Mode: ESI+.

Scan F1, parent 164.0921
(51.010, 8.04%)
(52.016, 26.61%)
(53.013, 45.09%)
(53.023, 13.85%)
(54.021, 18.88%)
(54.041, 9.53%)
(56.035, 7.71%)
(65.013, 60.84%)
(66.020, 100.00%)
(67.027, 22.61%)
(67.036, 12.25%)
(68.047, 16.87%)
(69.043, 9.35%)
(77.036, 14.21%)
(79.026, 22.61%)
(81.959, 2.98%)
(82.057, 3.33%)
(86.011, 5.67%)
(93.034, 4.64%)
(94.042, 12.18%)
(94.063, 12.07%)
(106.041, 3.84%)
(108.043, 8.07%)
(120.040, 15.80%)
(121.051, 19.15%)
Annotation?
Main product ions: 121.051 C5H5N4+, 67.027 C3H3N2+, 65.013 C3HN2+, 53.013 C2HN2+. [M+H]+ of C7H9N5; best candidate, uncertain: 6-dimethylaminopurine, CN(C)c1ncnc2nc[nH]c12. RT 35 s.
Possible structures for C7H9N5 [M+H]+ (probability): 6-dimethylaminopurine, CN(C)c1ncnc2nc[nH]c12: 68%; N,N-dimethylpurin-9-amine, CN(C)n1cnc2cncnc21: 5%; not listed: 27%

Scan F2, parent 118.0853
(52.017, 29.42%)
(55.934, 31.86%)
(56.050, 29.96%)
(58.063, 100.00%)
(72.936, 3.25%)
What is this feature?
Fragment formulas: 56.050 C3H6N+, 52.017 C3H2N+. Composition C5H12NO2+; not identified further. Much of the strong signal is not assigned to this ion. RT 5 s.

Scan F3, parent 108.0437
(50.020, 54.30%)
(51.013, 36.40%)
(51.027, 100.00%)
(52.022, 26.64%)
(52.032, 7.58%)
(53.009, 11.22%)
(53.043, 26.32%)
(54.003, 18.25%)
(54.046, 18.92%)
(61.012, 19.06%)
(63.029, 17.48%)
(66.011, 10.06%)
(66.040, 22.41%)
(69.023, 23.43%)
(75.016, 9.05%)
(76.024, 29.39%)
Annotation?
Composition C6H6NO+; not identified further. A better scan would help confirm this. Much of the strong signal is not assigned to this ion. RT 23 s.

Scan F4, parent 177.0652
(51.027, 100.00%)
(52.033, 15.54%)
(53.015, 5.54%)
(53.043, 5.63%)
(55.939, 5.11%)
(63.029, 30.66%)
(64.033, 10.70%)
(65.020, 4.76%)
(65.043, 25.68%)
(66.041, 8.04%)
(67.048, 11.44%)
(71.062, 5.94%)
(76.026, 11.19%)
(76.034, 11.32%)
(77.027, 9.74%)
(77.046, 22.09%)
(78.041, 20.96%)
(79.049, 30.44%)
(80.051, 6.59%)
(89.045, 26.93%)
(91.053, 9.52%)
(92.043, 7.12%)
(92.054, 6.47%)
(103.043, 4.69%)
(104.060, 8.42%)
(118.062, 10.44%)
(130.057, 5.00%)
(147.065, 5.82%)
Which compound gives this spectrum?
Tentative composition C9H9N2O2+. Much of the strong signal is not assigned to this ion. RT 32 s.

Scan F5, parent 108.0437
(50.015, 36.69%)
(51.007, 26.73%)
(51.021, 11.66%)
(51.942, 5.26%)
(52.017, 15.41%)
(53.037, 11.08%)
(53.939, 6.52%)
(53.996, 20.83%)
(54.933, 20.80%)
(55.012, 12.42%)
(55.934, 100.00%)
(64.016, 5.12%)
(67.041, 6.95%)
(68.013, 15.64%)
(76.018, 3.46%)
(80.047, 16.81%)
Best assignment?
C6H6NO+; most likely C6H5NO as [M+H]+. No structure assigned. Much of the strong signal is not assigned to this ion. RT 27 s.

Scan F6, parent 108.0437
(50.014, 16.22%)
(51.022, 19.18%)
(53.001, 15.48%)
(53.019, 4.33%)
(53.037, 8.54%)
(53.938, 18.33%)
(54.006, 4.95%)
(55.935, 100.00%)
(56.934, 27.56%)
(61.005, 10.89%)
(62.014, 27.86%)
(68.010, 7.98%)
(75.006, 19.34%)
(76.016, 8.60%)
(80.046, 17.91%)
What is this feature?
Composition C6H6NO+; not identified further. A better scan would help confirm this. Much of the strong signal is not assigned to this ion. RT 29 s.

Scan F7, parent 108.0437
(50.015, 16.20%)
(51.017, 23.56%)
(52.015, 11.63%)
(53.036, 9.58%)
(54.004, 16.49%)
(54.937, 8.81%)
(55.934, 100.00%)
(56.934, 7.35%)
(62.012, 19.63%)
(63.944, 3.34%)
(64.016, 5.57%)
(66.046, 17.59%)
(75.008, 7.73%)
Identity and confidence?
Composition C6H6NO+; not identified further. A better scan would help confirm this. Much of the strong signal is not assigned to this ion. RT 30 s.

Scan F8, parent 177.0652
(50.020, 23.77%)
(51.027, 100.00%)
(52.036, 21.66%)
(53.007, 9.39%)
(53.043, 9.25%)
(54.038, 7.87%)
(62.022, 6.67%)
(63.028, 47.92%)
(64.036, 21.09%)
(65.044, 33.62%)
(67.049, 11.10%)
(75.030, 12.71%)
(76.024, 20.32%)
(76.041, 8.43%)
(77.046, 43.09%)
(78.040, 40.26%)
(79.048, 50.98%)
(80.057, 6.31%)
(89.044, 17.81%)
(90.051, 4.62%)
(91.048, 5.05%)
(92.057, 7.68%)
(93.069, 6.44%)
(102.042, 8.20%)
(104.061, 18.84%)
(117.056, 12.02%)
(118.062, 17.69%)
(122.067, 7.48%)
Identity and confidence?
Fragment formulas: 93.069 C7H9+, 62.022 CH4NO2+. Tentative composition C9H9N2O2+. Much of the strong signal is not assigned to this ion. RT 32 s.

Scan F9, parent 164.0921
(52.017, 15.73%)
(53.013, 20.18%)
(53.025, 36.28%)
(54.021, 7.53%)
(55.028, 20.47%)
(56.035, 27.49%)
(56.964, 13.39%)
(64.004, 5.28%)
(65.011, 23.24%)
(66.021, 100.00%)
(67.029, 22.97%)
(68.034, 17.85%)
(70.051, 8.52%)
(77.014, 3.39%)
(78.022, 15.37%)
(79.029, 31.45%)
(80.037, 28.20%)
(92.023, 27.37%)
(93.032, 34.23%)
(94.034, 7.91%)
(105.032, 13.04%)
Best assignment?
Peaks explained: 92.023 C4H2N3+, 79.029 C4H3N2+, 67.029 C3H3N2+. [M+H]+ of C7H9N5, probably 6-dimethylaminopurine, CN(C)c1ncnc2nc[nH]c12. RT 35 s.
Possible structures for C7H9N5 [M+H]+ (probability): 6-dimethylaminopurine, CN(C)c1ncnc2nc[nH]c12: 86%; not listed: 14%

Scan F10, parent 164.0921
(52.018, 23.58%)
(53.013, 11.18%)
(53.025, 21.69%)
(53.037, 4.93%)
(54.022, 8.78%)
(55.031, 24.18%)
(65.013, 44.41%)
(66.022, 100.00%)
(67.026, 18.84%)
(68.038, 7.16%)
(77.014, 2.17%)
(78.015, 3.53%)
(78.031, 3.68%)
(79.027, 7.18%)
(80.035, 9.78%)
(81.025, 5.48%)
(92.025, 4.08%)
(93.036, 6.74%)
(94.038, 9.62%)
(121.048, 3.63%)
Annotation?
Fragments: 65.013 C3HN2+, 53.013 C2HN2+, 52.018 C3H2N+. [M+H]+ of C7H9N5, probably 6-dimethylaminopurine, CN(C)c1ncnc2nc[nH]c12. RT 36 s.
Possible structures for C7H9N5 [M+H]+ (probability): 6-dimethylaminopurine, CN(C)c1ncnc2nc[nH]c12: 87%; not listed: 13%

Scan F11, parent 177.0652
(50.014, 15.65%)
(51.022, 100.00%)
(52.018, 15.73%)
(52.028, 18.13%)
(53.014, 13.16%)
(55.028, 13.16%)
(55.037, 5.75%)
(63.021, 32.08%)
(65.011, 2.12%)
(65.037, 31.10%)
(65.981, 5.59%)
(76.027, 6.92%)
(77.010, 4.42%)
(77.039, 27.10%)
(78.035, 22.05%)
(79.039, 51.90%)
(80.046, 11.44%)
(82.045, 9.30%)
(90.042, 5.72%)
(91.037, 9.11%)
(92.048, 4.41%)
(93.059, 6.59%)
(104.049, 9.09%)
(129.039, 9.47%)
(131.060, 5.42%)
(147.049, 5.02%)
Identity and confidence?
C9H9N2O2+; most likely C9H8N2O2 as [M+H]+. No structure assigned. A better scan would help confirm this. RT 33 s.

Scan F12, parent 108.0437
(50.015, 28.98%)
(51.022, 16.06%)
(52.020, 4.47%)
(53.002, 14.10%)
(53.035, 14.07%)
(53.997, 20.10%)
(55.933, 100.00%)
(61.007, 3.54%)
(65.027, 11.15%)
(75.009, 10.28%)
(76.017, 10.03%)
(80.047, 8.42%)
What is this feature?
Mass differences fit CH4O to 76.017. Fragment formulas: 53.997 C2NO+, 51.022 C4H3+. C6H6NO+; most likely C6H5NO as [M+H]+. No structure assigned. Much of the strong signal is not assigned to this ion. RT 28 s.

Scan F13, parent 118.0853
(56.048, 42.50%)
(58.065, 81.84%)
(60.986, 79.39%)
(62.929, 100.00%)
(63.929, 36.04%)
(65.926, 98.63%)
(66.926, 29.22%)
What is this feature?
Mass differences fit C2H4O2 to 58.065. Peaks explained: 58.065 C3H8N+, 56.048 C3H6N+. Composition C5H12NO2+; not identified further. Much of the strong signal is not assigned to this ion. RT 19 s.

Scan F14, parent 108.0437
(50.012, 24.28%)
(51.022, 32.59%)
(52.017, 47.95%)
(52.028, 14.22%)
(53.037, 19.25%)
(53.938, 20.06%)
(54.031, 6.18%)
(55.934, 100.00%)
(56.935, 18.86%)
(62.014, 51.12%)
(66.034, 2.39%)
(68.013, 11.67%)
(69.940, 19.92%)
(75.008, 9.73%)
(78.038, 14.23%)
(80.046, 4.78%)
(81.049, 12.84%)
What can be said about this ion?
Composition C6H6NO+; not identified further. A better scan would help confirm this. Much of the strong signal is not assigned to this ion. RT 28 s.

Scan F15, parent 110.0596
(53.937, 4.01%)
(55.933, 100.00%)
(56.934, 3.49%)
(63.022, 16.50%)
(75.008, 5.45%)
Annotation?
Tentative composition C6H8NO+. Much of the strong signal is not assigned to this ion. RT 30 s.

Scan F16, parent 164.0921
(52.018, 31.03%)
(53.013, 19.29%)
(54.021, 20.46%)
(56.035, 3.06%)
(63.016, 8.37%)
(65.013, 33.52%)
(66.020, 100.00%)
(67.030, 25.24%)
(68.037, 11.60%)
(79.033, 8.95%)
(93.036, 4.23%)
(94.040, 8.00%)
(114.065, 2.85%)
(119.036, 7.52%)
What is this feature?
Assigned ions: 65.013 C3HN2+, 52.018 C3H2N+. [M+H]+ of C7H9N5, probably 6-dimethylaminopurine, CN(C)c1ncnc2nc[nH]c12. RT 37 s.
Possible structures for C7H9N5 [M+H]+ (probability): 6-dimethylaminopurine, CN(C)c1ncnc2nc[nH]c12: 86%; not listed: 14%

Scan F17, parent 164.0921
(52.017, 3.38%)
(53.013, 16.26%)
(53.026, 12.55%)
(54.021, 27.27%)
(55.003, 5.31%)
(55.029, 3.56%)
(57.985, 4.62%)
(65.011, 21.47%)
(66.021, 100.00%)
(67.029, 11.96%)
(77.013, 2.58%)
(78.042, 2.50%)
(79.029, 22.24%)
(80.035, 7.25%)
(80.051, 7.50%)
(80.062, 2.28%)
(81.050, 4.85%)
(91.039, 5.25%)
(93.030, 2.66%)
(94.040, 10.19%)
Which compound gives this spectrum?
Fragment formulas: 94.040 C4H4N3+, 79.029 C4H3N2+, 67.029 C3H3N2+, 53.013 C2HN2+. [M+H]+ of C7H9N5, probably 6-dimethylaminopurine, CN(C)c1ncnc2nc[nH]c12. RT 36 s.
Possible structures for C7H9N5 [M+H]+ (probability): 6-dimethylaminopurine, CN(C)c1ncnc2nc[nH]c12: 87%; not listed: 13%

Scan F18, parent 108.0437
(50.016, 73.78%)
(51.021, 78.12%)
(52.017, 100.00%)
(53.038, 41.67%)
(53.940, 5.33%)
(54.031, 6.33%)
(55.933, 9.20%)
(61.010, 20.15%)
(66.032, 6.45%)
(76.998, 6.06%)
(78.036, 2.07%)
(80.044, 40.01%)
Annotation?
C6H6NO+; most likely C6H5NO as [M+H]+. No structure assigned. A better scan would help confirm this. RT 23 s.
Possible structures for C6H5NO [M+H]+ (probability): 5-methylidenepyridin-2-one, C=C1C=CC(=O)N=C1: 8%; 3-methylidenepyridin-2-one, C=C1C=CC=NC1=O: 4%; 1,4-benzoquinone imine, N=C1C=CC(=O)C=C1: 3%; not listed: 85%

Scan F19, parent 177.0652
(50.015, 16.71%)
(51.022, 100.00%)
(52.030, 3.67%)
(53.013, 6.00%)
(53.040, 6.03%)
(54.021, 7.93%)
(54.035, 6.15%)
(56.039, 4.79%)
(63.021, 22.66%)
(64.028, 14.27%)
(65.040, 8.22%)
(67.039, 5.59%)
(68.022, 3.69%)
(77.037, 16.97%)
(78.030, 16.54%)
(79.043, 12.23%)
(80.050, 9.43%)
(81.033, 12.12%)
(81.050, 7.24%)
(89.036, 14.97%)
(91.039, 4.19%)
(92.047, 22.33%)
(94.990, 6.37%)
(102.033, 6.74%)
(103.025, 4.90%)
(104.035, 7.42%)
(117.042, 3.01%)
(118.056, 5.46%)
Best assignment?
Assigned ions: 89.036 C2H5N2O2+, 77.037 C6H5+, 51.022 C4H3+. Tentative composition C9H9N2O2+. RT 34 s.

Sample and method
Organism: Antarctic bacteria
Acquired on: Agilent QTOF
Preparation in this study: In situ ethyl acetate extraction of 7-day cultures at 15 °C, dried, resuspended in methanol; 1 µL on Zorbax C8 RRHD column, water/acetonitrile gradient, Agilent QTOF MS/MS at 20 eV.
Dataset: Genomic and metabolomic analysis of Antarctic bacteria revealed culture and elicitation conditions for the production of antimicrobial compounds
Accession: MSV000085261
